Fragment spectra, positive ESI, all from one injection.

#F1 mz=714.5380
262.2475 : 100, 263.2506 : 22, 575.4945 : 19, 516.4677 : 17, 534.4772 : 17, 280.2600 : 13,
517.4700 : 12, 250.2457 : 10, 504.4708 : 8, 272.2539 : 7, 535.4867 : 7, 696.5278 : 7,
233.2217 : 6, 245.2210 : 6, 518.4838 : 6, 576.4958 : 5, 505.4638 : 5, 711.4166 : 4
Tentative composition C36H76NO12+. The call may need more than this one scan. Much of the strong signal is not assigned to this ion. Eluted at 10.0 min.

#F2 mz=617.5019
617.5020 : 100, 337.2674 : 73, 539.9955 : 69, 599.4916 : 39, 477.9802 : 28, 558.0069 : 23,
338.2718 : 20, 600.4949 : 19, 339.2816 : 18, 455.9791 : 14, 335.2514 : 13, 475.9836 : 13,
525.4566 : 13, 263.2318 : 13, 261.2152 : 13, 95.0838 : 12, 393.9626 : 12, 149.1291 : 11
Mass differences fit H2O to 599.4916. No formula scored well. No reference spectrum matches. Eluted at 10.3 min.

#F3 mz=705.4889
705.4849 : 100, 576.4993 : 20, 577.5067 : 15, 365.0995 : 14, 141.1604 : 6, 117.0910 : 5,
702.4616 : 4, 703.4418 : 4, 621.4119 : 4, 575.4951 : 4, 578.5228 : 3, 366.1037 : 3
Tentative composition C41H70O7P+. This ion alone may not settle the call. Eluted at 11.1 min.

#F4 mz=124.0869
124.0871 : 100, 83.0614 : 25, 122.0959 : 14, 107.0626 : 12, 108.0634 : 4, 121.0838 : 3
The ion is C6H10N3+. A better scan would help confirm this. Eluted at 13.2 min.

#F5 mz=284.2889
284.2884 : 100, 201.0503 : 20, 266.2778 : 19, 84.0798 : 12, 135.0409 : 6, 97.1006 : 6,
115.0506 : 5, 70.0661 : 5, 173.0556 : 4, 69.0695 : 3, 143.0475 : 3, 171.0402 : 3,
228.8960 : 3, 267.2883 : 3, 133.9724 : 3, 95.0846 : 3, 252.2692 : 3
Mass differences fit H2O to 266.2778. By mass alone: 84.0798 C5H10N+, 70.0661 C4H8N+, 69.0695 C5H9+. Often a marker: 84.0798 (lysine or pipecolate immonium), 70.0661 (proline immonium); isomers are possible. No formula scored well. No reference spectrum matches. Eluted at 9.9 min.

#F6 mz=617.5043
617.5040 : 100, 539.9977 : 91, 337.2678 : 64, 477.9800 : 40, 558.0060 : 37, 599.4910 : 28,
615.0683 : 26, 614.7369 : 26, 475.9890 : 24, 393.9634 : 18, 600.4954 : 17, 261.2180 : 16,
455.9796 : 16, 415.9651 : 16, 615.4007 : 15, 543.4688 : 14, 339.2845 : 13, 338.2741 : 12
Mass differences fit H2O to 599.4910. No formula scored well. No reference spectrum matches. Eluted at 10.8 min.

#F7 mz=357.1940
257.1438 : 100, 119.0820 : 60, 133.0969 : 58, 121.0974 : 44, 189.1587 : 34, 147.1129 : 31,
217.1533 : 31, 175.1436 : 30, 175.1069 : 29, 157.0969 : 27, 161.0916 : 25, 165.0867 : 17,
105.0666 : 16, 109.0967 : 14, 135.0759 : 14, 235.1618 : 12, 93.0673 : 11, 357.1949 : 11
By mass alone: 161.0916 C6H13N2O3+, 133.0969 C5H13N2O2+. Tentative formulas, best first: C17H30N2O4P+, score 0.26. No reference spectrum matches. Eluted at 7.1 min.

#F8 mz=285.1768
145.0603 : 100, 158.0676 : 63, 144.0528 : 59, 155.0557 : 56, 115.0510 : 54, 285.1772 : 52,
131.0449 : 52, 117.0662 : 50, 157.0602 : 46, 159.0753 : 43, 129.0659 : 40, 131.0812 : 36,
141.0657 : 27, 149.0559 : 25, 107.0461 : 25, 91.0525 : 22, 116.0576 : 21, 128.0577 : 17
By mass alone: 131.0812 C5H11N2O2+. No formula scored well. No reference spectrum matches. Eluted at 7.8 min.

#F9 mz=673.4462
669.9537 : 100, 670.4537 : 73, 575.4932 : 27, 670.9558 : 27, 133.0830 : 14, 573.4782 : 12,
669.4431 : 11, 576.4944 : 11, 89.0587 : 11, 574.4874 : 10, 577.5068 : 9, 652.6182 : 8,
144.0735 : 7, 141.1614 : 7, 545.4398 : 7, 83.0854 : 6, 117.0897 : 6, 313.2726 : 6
By mass alone: 89.0587 C4H9O2+, 83.0854 C6H11+. No formula scored well. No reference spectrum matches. Eluted at 10.6 min.

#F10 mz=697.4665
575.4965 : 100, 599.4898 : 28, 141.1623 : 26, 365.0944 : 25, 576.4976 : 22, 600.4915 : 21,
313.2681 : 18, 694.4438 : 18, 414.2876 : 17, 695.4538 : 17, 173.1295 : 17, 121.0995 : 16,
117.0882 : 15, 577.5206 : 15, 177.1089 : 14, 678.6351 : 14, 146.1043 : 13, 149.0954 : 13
Mass differences fit H3PO4 to 599.4898. No formula scored well. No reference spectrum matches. Eluted at 11.0 min.

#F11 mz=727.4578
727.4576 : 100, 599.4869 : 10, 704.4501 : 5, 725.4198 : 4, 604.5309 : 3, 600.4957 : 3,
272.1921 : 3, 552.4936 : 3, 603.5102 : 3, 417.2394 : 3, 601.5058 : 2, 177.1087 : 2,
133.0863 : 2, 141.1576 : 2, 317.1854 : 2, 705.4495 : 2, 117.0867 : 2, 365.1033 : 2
By mass alone: 133.0863 C6H13O3+. Often a marker: 133.0863 (polyethylene glycol unit); isomers are possible. No formula scored well. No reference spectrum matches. Eluted at 10.2 min.

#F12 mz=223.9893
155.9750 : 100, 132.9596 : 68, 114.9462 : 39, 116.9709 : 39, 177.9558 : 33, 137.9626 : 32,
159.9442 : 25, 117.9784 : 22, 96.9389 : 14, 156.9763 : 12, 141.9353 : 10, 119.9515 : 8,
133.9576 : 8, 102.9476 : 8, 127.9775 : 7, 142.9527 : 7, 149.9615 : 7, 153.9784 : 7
Reads as inorganic or metal-containing ion. Estimated probability 0.80. Eluted at 13.2 min.

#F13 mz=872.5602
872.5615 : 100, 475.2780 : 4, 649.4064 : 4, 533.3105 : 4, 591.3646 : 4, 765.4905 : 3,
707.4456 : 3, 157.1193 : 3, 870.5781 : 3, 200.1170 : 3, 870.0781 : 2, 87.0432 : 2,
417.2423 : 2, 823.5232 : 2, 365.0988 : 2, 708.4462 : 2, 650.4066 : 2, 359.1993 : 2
By mass alone: 87.0432 C4H7O2+. No formula scored well. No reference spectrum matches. Eluted at 11.0 min.

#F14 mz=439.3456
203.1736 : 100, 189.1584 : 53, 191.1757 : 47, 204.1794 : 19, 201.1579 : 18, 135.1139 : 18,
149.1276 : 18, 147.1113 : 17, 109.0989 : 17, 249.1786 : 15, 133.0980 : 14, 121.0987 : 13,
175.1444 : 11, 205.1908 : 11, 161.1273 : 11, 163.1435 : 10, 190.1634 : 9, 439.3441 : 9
By mass alone: 163.1435 C7H19N2O2+, 149.1276 C6H17N2O2+. No formula scored well. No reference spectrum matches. Eluted at 8.4 min.

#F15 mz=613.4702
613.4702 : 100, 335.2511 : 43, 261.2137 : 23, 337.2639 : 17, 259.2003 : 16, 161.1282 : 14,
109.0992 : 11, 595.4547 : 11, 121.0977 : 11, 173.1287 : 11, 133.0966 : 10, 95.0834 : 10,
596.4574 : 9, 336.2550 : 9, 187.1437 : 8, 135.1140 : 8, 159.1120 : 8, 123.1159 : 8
By mass alone: 133.0966 C5H13N2O2+. No formula scored well. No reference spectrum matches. Eluted at 9.6 min.

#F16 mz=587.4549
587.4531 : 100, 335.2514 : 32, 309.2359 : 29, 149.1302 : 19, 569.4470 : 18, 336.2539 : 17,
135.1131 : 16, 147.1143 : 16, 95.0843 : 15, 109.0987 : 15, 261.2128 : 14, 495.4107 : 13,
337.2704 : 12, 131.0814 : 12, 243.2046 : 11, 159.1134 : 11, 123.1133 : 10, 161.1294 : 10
By mass alone: 131.0814 C5H11N2O2+. No formula scored well. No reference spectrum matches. Eluted at 10.1 min.

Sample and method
Source given for the study: food metagenome
Instrument: maXis
Study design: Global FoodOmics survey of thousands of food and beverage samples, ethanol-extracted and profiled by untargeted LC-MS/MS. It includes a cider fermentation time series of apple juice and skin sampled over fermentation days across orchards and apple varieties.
Material: food
Method: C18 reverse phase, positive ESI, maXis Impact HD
Dataset: GFOP - Food - Plate1-26;28
Keywords: Food, Global FoodOmics, GFOP, Beverage
